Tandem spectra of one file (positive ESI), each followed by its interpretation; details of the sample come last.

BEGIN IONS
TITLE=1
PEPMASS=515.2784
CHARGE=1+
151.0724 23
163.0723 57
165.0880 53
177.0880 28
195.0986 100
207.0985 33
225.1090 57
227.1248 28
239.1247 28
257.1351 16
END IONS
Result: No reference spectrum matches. No formula scored well. Retention 3.6 min.

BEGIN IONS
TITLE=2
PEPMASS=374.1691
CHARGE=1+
121.1010 10
167.1064 27 C10H15O2+
170.0597 100 C11H8NO+
171.0632 7
185.1169 15 C10H17O3+
194.0808 5 C10H12NO3+
213.1118 9 C11H17O4+
215.0812 7 C12H11N2O2+
301.1541 5 C17H21N2O3+
339.1429 6
END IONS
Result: Tentative composition C19H24N3O5+. A better scan would help confirm this. Estimated probability 0.73. Retention 3.6 min.

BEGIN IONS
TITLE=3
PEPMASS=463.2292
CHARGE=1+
136.0616 6
177.0880 40 C9H14NaO2+
207.0986 27 C10H16NaO3+
283.1506 8 C13H24NaO5+
292.0910 7 C13H17NaO6+•
316.1636 12 C17H25NaO4+•
317.1715 37 C17H26NaO4+
339.0806 10
445.1449 7
463.2293 100 precursor
END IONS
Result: Tentative composition C23H36NaO8+. Estimated probability 0.59. Retention 3.5 min.

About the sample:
Sample origin: Alternaria
MS platform: Q Exactive
Time: 3 weeks
Material: fungal culture extract
Method: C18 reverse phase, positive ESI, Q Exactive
Extract: ethyl acetate
Dataset: Chemical and Genetic Fungal Diversity
